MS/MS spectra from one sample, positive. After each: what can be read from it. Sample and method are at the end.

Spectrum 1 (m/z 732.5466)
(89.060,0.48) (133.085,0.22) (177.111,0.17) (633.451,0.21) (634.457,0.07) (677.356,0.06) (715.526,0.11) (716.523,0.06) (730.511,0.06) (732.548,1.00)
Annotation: Best ion formula, uncertain: C36H78NO13+. A better scan would help confirm this. Confidence 0.80. RT = 6.5 min.
Ranked candidates for C36H74O13 [M+NH4]+: CCCCCCCCCCCCOCCOCCOCCOCCOCCOCCOCCOCCOCCOCCOCCOCCO 28%; CCCCCCCOCCOCCOCCOCCOCCOCCOCCOCCOCCOCCOCCOCCOCCCCC 3%; CCCCCCCCOCCOCCOCCOCCOCCOCCOCCOCCOCCOCCOCCOCCOCCCC 3%; CCCCCCOCCOCCOCCOCCOCCOCCOCCOCCOCCOCCOCCOCCOCCCCCC 3%; other 63%
Peaks: m/z 89.060 C4H9O2+; m/z 133.085 C6H13O3+; m/z 177.111 C8H17O4+; m/z 732.548 C36H78NO13+ (precursor)

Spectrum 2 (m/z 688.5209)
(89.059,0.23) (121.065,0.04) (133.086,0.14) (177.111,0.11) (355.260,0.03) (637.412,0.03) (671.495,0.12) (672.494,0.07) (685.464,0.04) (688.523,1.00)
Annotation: By mass alone: 133.086 C6H13O3+, 89.059 C4H9O2+. Often a marker: 133.086 (polyethylene glycol unit), 89.059 (polyethylene glycol unit); isomers are possible. No confident formula. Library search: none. RT = 6.6 min

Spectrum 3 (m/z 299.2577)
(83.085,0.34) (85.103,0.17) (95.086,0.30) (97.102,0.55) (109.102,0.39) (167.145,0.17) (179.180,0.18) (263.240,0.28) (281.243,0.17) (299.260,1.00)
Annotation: By mass alone: 83.085 C6H11+. No confident formula. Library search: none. RT = 6.6 min

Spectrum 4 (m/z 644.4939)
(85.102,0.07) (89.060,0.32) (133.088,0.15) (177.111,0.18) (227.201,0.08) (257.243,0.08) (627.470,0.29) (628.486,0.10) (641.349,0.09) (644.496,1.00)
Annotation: Best ion formula, uncertain: C32H70NO11+. RT = 6.6 min

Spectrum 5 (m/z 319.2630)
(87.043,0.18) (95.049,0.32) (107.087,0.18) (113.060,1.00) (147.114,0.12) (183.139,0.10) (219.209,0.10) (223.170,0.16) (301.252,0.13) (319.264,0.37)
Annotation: Composition C21H35O2+; not identified further. A better scan would help confirm this. Confidence 0.90. RT = 6.6 min.
Ranked candidates for C21H34O2 [M+H]+: 3alpha-hydroxy-5alpha-pregnan-20-one, CC(=O)C1CCC2C3CCC4CC(O)CCC4(C)C3CCC12C 20%; CC1CC(=O)CC2CCC3C(CCC4(C)C3CCC4(C)O)C12C 10%; CCC1CCC2C3CCC4CC(O)C(=O)CC4(C)C3CCC12C 5%; CC(=O)C1CCC2C3CCC4CCCC(O)C4(C)C3CCC12C 4%; other 61%
Peaks: m/z 87.043 C4H7O2+; m/z 95.049 C6H7O+; m/z 113.060 C6H9O2+; m/z 301.252 C21H33O+ (loss of H2O); m/z 319.264 C21H35O2+ (precursor)

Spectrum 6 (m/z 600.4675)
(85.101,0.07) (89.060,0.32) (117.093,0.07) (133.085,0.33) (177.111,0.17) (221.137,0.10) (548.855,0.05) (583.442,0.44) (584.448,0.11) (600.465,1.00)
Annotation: Likely Polidocanol, CCCCCCCCCCCCOCCOCCOCCOCCOCCOCCOCCOCCOCCO or a close isomer (C30H62O10, [M+NH4]+). Likely class: Organooxygen compounds. Confidence 0.72. RT = 6.6 min.
Ranked candidates for C30H62O10 [M+NH4]+: Polidocanol, CCCCCCCCCCCCOCCOCCOCCOCCOCCOCCOCCOCCOCCO 72%; other 28%
Peaks: m/z 85.101 C6H13+; m/z 89.060 C4H9O2+; m/z 133.085 C6H13O3+; m/z 177.111 C8H17O4+; m/z 221.137 C10H21O5+; m/z 583.442 C30H63O10+ (loss of NH3); m/z 600.465 C30H66NO10+ (precursor)

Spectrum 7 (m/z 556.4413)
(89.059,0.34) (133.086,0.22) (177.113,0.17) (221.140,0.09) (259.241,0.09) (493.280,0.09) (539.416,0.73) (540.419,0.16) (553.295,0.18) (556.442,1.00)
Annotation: Ion C28H62NO9+, likely [M+NH4]+ of C28H58O9; structure open. A better scan would help confirm this. Confidence 0.83. RT = 6.6 min.
Ranked candidates for C28H58O9 [M+NH4]+: Octaethylene glycol monododecyl ether, CCCCCCCCCCCCOCCOCCOCCOCCOCCOCCOCCOCCO 38%; other 62%
Peaks: m/z 89.059 C4H9O2+; m/z 133.086 C6H13O3+; m/z 177.113 C8H17O4+; m/z 221.140 C13H19NO2+•; m/z 259.241 C19H31+; m/z 539.416 C28H59O9+ (loss of NH3); m/z 556.442 C28H62NO9+ (precursor)

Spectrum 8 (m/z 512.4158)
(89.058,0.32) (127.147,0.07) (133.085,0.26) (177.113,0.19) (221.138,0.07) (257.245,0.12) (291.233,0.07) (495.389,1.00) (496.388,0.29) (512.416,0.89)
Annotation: Best ion formula, uncertain: C26H58NO8+. A better scan would help confirm this. Confidence 0.77. RT = 6.6 min.
Ranked candidates for C26H54O8 [M+NH4]+: Dodecylheptaglycol, CCCCCCCCCCCCOCCOCCOCCOCCOCCOCCOCCO 28%; other 72%
Peaks: m/z 133.085 C6H13O3+; m/z 221.138 C10H21O5+; m/z 495.389 C26H55O8+ (loss of NH3); m/z 512.416 C26H58NO8+ (precursor)

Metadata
Species: Homo sapiens
MS platform: maXis impact HD
Run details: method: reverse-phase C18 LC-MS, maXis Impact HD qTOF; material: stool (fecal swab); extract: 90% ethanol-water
Title: American Gut Phase 1 - Metabolomics
Tags: human, stool, fecal, metabolome
